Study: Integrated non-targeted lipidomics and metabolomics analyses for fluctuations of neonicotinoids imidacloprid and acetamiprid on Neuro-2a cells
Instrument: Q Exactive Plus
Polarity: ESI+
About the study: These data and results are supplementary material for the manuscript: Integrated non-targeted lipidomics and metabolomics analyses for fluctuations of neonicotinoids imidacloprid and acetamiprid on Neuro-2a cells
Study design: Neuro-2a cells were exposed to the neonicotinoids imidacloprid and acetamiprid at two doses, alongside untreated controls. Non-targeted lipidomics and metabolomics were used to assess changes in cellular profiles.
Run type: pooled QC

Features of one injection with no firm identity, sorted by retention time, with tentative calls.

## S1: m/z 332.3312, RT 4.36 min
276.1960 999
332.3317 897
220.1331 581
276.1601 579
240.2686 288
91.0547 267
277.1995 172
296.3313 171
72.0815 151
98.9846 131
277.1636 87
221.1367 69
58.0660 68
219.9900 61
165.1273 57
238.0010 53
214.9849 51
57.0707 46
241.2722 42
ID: Composition C23H42N+; not identified further. This scan alone may not settle the call. Some main peaks are unassigned, so the spectrum may be mixed.

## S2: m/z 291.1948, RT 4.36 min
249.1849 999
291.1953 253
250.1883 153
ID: [M+H]+ of C18H26O3; best candidate, uncertain: Octinoxate, CCCCC(CC)COC(=O)C=Cc1ccc(OC)cc1. This scan alone may not settle the call. (p = 0.58).
Possible structures for C18H26O3 [M+H]+ (probability): 0.58 Octinoxate, CCCCC(CC)COC(=O)C=Cc1ccc(OC)cc1; 0.42 not listed
Peak assignments: 291.1953 C18H27O3+ precursor; 249.1849 C16H25O2+ loss of C2H2O

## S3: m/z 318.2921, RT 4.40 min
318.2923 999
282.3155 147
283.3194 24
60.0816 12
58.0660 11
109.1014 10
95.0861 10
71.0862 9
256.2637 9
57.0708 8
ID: Best ion formula, uncertain: C19H41ClN+. This scan alone may not settle the call. (p = 0.86).
Peak assignments: 318.2923 C19H41ClN+ precursor; 282.3155 C19H40N+ loss of HCl; 71.0862 C5H11+; 60.0816 C3H10N+; 58.0660 C3H8N+; 57.0708 C4H9+

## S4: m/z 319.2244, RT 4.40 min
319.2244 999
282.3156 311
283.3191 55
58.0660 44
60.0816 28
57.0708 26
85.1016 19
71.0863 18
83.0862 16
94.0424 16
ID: Best ion formula, uncertain: C18H32NaO3+. Another ion of the same compound would help confirm this.

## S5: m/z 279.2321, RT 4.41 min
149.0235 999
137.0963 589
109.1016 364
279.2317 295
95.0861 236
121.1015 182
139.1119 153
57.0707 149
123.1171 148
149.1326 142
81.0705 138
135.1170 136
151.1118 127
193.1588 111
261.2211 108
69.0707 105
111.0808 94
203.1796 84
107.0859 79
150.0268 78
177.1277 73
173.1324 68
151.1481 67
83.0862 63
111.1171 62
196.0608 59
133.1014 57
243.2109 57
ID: Composition C18H31O2+; not identified further. (p = 0.99).
Peak assignments: 279.2317 C18H31O2+ precursor; 243.2109 C18H27+ loss of 2 H2O; 203.1796 C15H23+ loss of C3H8O2; 193.1588 C13H21O+ loss of C5H10O; 177.1277 C12H17O+; 151.1481 C11H19+; 151.1118 C10H15O+; 149.1326 C11H17+; 139.1119 C9H15O+; 137.0963 C9H13O+; 135.1170 C10H15+; 133.1014 C10H13+; 123.1171 C9H15+; 121.1015 C9H13+; 111.1171 C8H15+; 111.0808 C7H11O+; 109.1016 C8H13+; 107.0859 C8H11+; 95.0861 C7H11+; 83.0862 C6H11+; 81.0705 C6H9+; 69.0707 C5H9+; 57.0707 C4H9+

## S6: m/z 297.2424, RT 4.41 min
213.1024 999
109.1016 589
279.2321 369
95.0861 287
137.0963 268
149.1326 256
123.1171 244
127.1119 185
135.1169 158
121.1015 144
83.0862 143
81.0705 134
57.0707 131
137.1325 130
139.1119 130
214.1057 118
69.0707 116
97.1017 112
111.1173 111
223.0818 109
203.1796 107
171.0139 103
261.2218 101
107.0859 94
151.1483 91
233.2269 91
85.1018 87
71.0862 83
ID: C18H33O3+; most likely C18H32O3 as [M+H]+. No structure assigned. (p = 0.81).
Peak assignments: 279.2321 C18H31O2+ loss of H2O; 261.2218 C18H29O+ loss of 2 H2O; 233.2269 C17H29+ loss of CH2O2 + H2O; 203.1796 C15H23+ loss of C3H10O3; 151.1483 C11H19+; 149.1326 C11H17+; 139.1119 C9H15O+; 137.1325 C10H17+; 137.0963 C9H13O+; 135.1169 C10H15+; 127.1119 C8H15O+; 123.1171 C9H15+; 121.1015 C9H13+; 111.1173 C8H15+; 109.1016 C8H13+; 107.0859 C8H11+; 97.1017 C7H13+; 95.0861 C7H11+; 85.1018 C6H13+; 83.0862 C6H11+; 81.0705 C6H9+; 71.0862 C5H11+; 69.0707 C5H9+; 57.0707 C4H9+

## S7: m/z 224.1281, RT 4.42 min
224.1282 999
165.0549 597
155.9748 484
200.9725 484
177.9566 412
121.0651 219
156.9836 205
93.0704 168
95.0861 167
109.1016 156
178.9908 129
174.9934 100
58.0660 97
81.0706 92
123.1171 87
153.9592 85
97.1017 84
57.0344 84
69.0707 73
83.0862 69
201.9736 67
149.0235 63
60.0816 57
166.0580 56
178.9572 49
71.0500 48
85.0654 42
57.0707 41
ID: Best ion formula, uncertain: C12H18NO3+.

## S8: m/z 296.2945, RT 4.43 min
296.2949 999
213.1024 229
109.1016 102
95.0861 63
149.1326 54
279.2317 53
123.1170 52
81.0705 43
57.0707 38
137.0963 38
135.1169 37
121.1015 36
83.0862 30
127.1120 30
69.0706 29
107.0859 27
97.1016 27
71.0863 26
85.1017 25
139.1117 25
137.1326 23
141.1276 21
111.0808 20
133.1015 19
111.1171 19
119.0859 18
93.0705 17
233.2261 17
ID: Composition C19H38NO+; not identified further. Possibly formed in the source. (p = 0.94).
Peak assignments: 296.2949 C19H38NO+ precursor; 149.1326 C11H17+; 141.1276 C9H17O+; 139.1117 C9H15O+; 137.1326 C10H17+; 137.0963 C9H13O+; 135.1169 C10H15+; 133.1015 C10H13+; 127.1120 C8H15O+; 123.1170 C9H15+; 121.1015 C9H13+; 119.0859 C9H11+; 111.1171 C8H15+; 111.0808 C7H11O+; 109.1016 C8H13+; 107.0859 C8H11+; 97.1016 C7H13+; 95.0861 C7H11+; 93.0705 C7H9+; 85.1017 C6H13+; 83.0862 C6H11+; 81.0705 C6H9+; 71.0863 C5H11+; 69.0706 C5H9+; 57.0707 C4H9+

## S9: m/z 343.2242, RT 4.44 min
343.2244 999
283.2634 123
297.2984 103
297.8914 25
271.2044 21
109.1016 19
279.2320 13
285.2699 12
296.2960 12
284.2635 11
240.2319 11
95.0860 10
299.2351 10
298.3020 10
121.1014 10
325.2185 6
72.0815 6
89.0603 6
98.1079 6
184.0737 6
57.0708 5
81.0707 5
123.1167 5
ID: Composition C20H32NaO3+; not identified further. Another ion of the same compound would help confirm this.

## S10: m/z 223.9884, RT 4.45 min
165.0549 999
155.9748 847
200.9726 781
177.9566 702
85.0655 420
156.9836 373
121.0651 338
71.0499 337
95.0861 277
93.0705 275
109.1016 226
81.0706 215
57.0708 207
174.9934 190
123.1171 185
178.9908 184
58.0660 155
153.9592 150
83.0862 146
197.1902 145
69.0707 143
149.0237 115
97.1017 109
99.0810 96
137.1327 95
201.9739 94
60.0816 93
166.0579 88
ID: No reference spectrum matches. No formula scored well.

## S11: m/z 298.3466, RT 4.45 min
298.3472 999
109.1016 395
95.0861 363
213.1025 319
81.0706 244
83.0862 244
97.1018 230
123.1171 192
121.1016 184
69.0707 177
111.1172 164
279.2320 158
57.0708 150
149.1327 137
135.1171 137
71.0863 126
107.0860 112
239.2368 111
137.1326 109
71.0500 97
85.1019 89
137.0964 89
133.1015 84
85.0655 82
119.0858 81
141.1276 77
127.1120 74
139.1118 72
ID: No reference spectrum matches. No formula scored well. Fragments with one fitting formula: 97.1018 C7H13+, 95.0861 C7H11+, 85.1019 C6H13+, 85.0655 C5H9O+, 83.0862 C6H11+, 81.0706 C6H9+, 71.0863 C5H11+, 71.0500 C4H7O+, 69.0707 C5H9+.

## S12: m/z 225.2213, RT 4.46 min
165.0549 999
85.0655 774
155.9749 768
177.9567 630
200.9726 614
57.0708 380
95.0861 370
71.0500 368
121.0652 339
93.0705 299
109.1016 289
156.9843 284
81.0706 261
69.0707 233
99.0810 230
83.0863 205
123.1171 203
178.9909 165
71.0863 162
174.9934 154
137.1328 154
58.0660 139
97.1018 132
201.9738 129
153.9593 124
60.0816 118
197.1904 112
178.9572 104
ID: C15H29O+; most likely C15H28O as [M+H]+. No structure assigned.

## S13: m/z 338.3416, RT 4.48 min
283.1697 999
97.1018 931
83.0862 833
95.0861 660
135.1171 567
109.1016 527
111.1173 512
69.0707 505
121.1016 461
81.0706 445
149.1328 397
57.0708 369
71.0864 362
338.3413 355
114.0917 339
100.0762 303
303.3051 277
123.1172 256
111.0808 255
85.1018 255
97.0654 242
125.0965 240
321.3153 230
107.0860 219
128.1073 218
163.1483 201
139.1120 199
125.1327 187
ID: Composition C22H44NO+; not identified further. Likely class: Fatty Acyls. (p = 1.00).
Peak assignments: 338.3413 C22H44NO+ precursor; 321.3153 C22H41O+ loss of NH3; 303.3051 C22H39+ loss of H2O + NH3; 163.1483 C12H19+; 149.1328 C11H17+; 139.1120 C9H15O+; 135.1171 C10H15+; 128.1073 C7H14NO+; 125.1327 C9H17+; 125.0965 C8H13O+; 123.1172 C9H15+; 121.1016 C9H13+; 114.0917 C6H12NO+; 111.1173 C8H15+; 111.0808 C7H11O+; 109.1016 C8H13+; 107.0860 C8H11+; 100.0762 C5H10NO+; 97.1018 C7H13+; 97.0654 C6H9O+; 95.0861 C7H11+; 85.1018 C6H13+; 83.0862 C6H11+; 81.0706 C6H9+; 71.0864 C5H11+; 69.0707 C5H9+; 57.0708 C4H9+

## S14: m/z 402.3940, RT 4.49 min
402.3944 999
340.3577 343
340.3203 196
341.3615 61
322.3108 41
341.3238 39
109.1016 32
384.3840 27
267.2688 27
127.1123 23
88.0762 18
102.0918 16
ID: Best ion formula, uncertain: C24H52NO3+. (p = 0.60).
Possible structures for C24H51NO3 [M+H]+ (probability): 0.15 2-[2-(2-hydroxyethoxy)ethyl-octadecylamino]ethanol, CCCCCCCCCCCCCCCCCCN(CCO)CCOCCO; 0.85 not listed
Peak assignments: 402.3944 C24H52NO3+ precursor; 384.3840 C24H50NO2+ loss of H2O; 340.3577 C22H46NO+ loss of C2H6O2; 322.3108 C21H40NO+ loss of C3H12O2; 127.1123 C8H15O+; 109.1016 C8H13+; 102.0918 C5H12NO+; 88.0762 C4H10NO+

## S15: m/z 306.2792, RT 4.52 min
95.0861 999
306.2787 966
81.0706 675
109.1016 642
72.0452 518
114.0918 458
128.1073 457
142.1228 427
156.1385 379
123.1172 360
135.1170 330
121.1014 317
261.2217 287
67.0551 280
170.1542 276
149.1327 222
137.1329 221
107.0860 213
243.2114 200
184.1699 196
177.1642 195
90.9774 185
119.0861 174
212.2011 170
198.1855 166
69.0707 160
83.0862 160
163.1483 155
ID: Likely the lipid FA 18:3 amide of dimethylamine (C20H35NO, [M+H]+). (p = 0.81).
Peak assignments: 306.2787 C20H36NO+ precursor; 261.2217 C18H29O+ loss of C2H7N; 243.2114 C18H27+ loss of C2H9NO; 212.2011 C13H26NO+ loss of C7H10; 198.1855 C12H24NO+; 184.1699 C11H22NO+; 177.1642 C13H21+; 170.1542 C10H20NO+; 163.1483 C12H19+; 156.1385 C9H18NO+; 149.1327 C11H17+; 142.1228 C8H16NO+; 137.1329 C10H17+; 135.1170 C10H15+; 128.1073 C7H14NO+; 123.1172 C9H15+; 121.1014 C9H13+; 119.0861 C9H11+; 114.0918 C6H12NO+; 109.1016 C8H13+; 107.0860 C8H11+; 95.0861 C7H11+; 83.0862 C6H11+; 81.0706 C6H9+; 72.0452 C3H6NO+; 69.0707 C5H9+; 67.0551 C5H7+

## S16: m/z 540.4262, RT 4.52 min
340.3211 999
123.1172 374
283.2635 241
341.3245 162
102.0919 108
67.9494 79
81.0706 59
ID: C31H58NO6+; most likely C31H57NO6 as [M+H]+. No structure assigned. Likely class: Fatty Acyls. (p = 0.80).
Possible structures for C31H57NO6 [M+H]+ (probability): 0.23 CCCCCCCCCCCCCCCC(=O)OCCN1C(C)(C)CC(OC(=O)CCC(=O)O)CC1(C)C (in silico); 0.77 not listed
Peak assignments: 340.3211 C21H42NO2+; 283.2635 C18H35O2+; 123.1172 C9H15+; 102.0919 C5H12NO+; 81.0706 C6H9+

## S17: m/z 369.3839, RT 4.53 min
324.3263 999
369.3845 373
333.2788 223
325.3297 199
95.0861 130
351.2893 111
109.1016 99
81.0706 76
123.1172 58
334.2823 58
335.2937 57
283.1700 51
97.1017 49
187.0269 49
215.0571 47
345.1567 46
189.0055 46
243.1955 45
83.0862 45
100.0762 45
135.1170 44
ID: C23H49N2O+; most likely C23H48N2O as [M+H]+. No structure assigned. (p = 0.82).
Possible structures for C23H48N2O [M+H]+ (probability): 0.27 Stearamidopropyl dimethylamine, CCCCCCCCCCCCCCCCCC(=O)NCCCN(C)C; 0.08 N-[3-(dimethylamino)propyl]-16-methylheptadecanamide, CC(C)CCCCCCCCCCCCCCC(=O)NCCCN(C)C; 0.65 not listed
Peak assignments: 369.3845 C23H49N2O+ precursor; 324.3263 C21H42NO+ loss of C2H7N; 135.1170 C10H15+; 123.1172 C9H15+; 109.1016 C8H13+; 100.0762 C5H10NO+; 97.1017 C7H13+; 95.0861 C7H11+; 83.0862 C6H11+; 81.0706 C6H9+

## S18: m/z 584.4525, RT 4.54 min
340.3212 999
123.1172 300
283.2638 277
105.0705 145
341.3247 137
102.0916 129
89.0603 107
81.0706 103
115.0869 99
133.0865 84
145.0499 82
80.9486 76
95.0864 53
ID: C33H62NO7+; most likely C33H61NO7 as [M+H]+. No structure assigned. Likely class: Fatty Acyls. (p = 0.89).
Possible structures for C33H61NO7 [M+H]+ (probability): 0.19 CCCCCCCCCCCCCCCC(=O)OCCN1C(C)(C)CC(OC(=O)CCC(=O)OCCO)CC1(C)C (in silico); 0.81 not listed
Peak assignments: 340.3212 C21H42NO2+; 283.2638 C18H35O2+; 145.0499 C6H9O4+; 123.1172 C9H15+; 105.0705 C8H9+; 102.0916 C5H12NO+; 95.0864 C7H11+; 81.0706 C6H9+

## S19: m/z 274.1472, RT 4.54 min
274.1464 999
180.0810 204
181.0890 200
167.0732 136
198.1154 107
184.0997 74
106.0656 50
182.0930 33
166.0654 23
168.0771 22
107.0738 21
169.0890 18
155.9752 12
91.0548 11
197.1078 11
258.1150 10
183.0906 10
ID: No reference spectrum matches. No formula scored well.
